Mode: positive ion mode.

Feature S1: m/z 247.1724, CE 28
83.0857 : 133 C6H11+ (loss of C7H16O2S)
95.0856 : 193 C7H11+ (loss of C6H16O2S)
109.1011 : 134 C8H13+ (loss of C5H14O2S)
247.1718 : 999 C13H27O2S+ precursor
Tentative composition C13H27O2S+. Estimated probability 0.77.

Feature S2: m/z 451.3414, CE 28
93.0548 : 999 C3H9O3+
433.3307 : 924 C27H45O4+ (loss of H2O)
Composition C27H47O5+; not identified further. This scan alone may not settle the call. Estimated probability 0.94.
Ranked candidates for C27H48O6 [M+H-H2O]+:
28% 5alpha-cholestane-3beta,4beta,6beta,8,15beta,24-hexaol, CC(C)C(O)CCC(C)C1CC(O)C2C1(C)CCC1C3(C)CCC(O)C(O)C3C(O)CC12O
3% Certonardosterol A3, CC(CO)CCCC(C)C1CC(O)C2C1(C)CCC1C3(C)CCC(O)C(O)C3C(O)CC12O
69% something else

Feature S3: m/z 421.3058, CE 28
114.0913 : 763 C6H12NO+
131.1178 : 566 C6H15N2O+
403.2944 : 998 C24H39N2O3+ (loss of H2O)
421.3050 : 999 C24H41N2O4+ precursor
Composition C24H41N2O4+; not identified further. Estimated probability 1.00.
Ranked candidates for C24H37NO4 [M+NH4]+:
30% Edifolone, CC12CCC3C(CC=C4CC5(CCC43CCN)OCCO5)C1CCC21OCCO1
70% something else

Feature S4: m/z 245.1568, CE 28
81.0701 : 761 C6H9+ (loss of C7H16O2S)
95.0856 : 696 C7H11+ (loss of C6H14O2S)
209.1353 : 653 C13H21S+ (loss of 2 H2O)
227.1457 : 724 C13H23OS+ (loss of H2O)
229.1615 : 627
245.1566 : 999 C13H25O2S+ precursor
Ion C13H25O2S+, likely [M+H]+ of C13H24O2S; structure open. Estimated probability 0.74.

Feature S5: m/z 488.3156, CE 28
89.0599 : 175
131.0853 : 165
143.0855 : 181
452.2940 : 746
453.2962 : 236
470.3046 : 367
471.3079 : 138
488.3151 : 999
Mass differences fit H2O to 470.3046, 2 H2O to 452.2940. Small ions: 143.0855 C11H11+, 131.0853 C10H11+, 89.0599 C4H9O2+. Possible markers: 89.0599 (polyethylene glycol unit). No confident formula. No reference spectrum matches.

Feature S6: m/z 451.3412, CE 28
93.0549 : 697 C3H9O3+
397.3086 : 999
415.3194 : 825 C27H43O3+ (loss of 2 H2O)
Composition C27H47O5+; not identified further. Likely class: Steroids and steroid derivatives. Estimated probability 0.96.
Ranked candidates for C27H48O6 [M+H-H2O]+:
30% 5alpha-cholestane-3beta,4beta,6beta,8,15beta,24-hexaol, CC(C)C(O)CCC(C)C1CC(O)C2C1(C)CCC1C3(C)CCC(O)C(O)C3C(O)CC12O
4% Certonardosterol A3, CC(CO)CCCC(C)C1CC(O)C2C1(C)CCC1C3(C)CCC(O)C(O)C3C(O)CC12O
66% something else

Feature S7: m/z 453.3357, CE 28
175.1475 : 287 C13H19+
201.1634 : 486 C15H21+
453.3370 : 999 C30H45O3+ precursor
Composition C30H45O3+; not identified further. This ion alone may not settle the call. Estimated probability 0.94.

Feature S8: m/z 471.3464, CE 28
201.1638 : 301 C15H21+
205.1581 : 999 C14H21O+
407.3310 : 391 C29H43O+ (loss of CH2O2 + H2O)
425.3389 : 437
453.3370 : 324 C30H45O3+ (loss of H2O)
471.3432 : 348 C30H47O4+ precursor
471.3497 : 644 C30H47O4+ precursor
Composition C30H47O4+; not identified further. Estimated probability 1.00.
Ranked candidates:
30% euscaphic acid, CC1CCC2(C(=O)O)CCC3(C)C(=CCC4C5(C)CC(O)C(O)C(C)(C)C5CCC43C)C2C1(C)O as [M+H-H2O]+
9% Camaldulenic acid, CC1(C)CCC2(C(=O)O)CCC3(C)C(=C2C1)C=CC1C2(C)CC(O)C(O)C(C)(C)C2CCC13C as [M+H]+
8% Lantic acid, CC1CCC2(C(=O)O)CCC3(C)C(=CCC4C56CCC(O)(OC5)C(C)(C)C6CCC43C)C2C1C as [M+H]+
7% Goreishic acid I, CC1=C2C3=CCC4C5(C)CC(O)C(O)C(C)(C)C5CCC4(C)C3(C)CCC2(C(=O)O)CCC1C as [M+H]+
5% Virgatic acid, CC1(C)CCC2(C(=O)O)CCC3(C)C(=CCC4C5(C)C(=O)CC(O)C(C)(C)C5CCC43C)C2C1 as [M+H]+
41% something else

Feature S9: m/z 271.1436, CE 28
185.1030 : 54
255.1127 : 54 C15H15N2O2+ (loss of CH4)
256.1199 : 306 C15H16N2O2+•
257.1231 : 69
271.1434 : 999 C16H19N2O2+ precursor
Tentative composition C16H19N2O2+. Estimated probability 0.81.

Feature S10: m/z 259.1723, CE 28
55.0546 : 123 C4H7+
61.0110 : 81 C2H5S+ (loss of C12H22O2)
69.0702 : 279 C5H9+ (loss of C9H18O2S)
81.0701 : 94 C6H9+ (loss of C8H18O2S)
83.0858 : 232 C6H11+ (loss of C8H16O2S)
95.0856 : 154 C7H11+ (loss of C7H16O2S)
97.1012 : 205 C7H13+ (loss of C7H14O2S)
121.1013 : 71 C9H13+ (loss of C5H14O2S)
231.1768 : 70 C13H27OS+ (loss of CO)
259.1721 : 999 C14H27O2S+ precursor
Tentative composition C14H27O2S+. Estimated probability 0.59.

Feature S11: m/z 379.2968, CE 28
143.0852 : 118 C11H11+
145.1008 : 237 C11H13+
169.1006 : 148 C13H13+
171.1164 : 173 C13H15+
225.1631 : 154 C17H21+ (loss of C10H18O)
297.2206 : 210 C21H29O+ (loss of C6H10)
361.2857 : 122
379.2978 : 999 C27H39O+ precursor
Tentative composition C27H39O+. Estimated probability 0.63.
Ranked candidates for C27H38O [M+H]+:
8% C=C(CCC(C)(C)C)C(c1ccc(C2=CC(C)C=C2)cc1)C1CCC(O)CC1
3% Cc1ccc(C=C2CC3C4CCC5CCCCC5(C)C4CCC3(C)C2O)cc1 (in silico)
89% something else

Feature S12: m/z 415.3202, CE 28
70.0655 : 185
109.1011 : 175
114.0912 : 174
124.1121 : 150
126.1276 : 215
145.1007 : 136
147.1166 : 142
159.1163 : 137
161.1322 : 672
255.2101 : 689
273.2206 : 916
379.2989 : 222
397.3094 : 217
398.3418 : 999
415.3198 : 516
Mass differences fit H2O to 397.3094, 2 H2O to 379.2989. Small ions: 161.1322 C12H17+, 159.1163 C12H15+, 147.1166 C11H15+, 145.1007 C11H13+, 126.1276 C8H16N+, 124.1121 C8H14N+, 114.0912 C6H12NO+, 109.1011 C8H13+, 70.0655 C4H8N+. Possible markers: 70.0655 (proline immonium). No confident formula. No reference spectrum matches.

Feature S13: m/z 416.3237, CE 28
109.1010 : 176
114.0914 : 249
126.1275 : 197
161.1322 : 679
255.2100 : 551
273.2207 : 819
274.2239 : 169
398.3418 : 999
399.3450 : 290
Ion C27H43O3+, likely [M+H]+ of C27H42O3; structure open. The selected precursor is its M+1 isotope peak. Estimated probability 0.82.

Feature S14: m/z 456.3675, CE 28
385.3092 : 999 C26H41O2+ (loss of H9NO3)
386.3142 : 248
403.3206 : 545 C26H43O3+ (loss of 2 H2O + NH3)
Ion C26H50NO5+, likely [M+NH4]+ of C26H46O5; structure open. Estimated probability 0.79.
Ranked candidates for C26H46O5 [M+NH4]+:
45% CC(O)C(O)CCC(C)C1CCC2C3C(O)CC4CC(O)CCC4(C)C3CC(O)C12C
11% CC(CCC(O)CCO)C1CCC2C3C(O)CC4CC(O)CCC4(C)C3CC(O)C12C
44% something else

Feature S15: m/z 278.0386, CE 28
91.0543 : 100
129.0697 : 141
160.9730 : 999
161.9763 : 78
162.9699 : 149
Likely inorganic or metal-containing ion. Estimated probability 0.80.

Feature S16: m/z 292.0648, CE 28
158.9760 : 999 C7H5Cl2+ (loss of C9H11N)
160.9731 : 502
275.0379 : 466 C16H13Cl2+ (loss of NH3)
Composition C16H16Cl2N+; not identified further. Estimated probability 1.00.
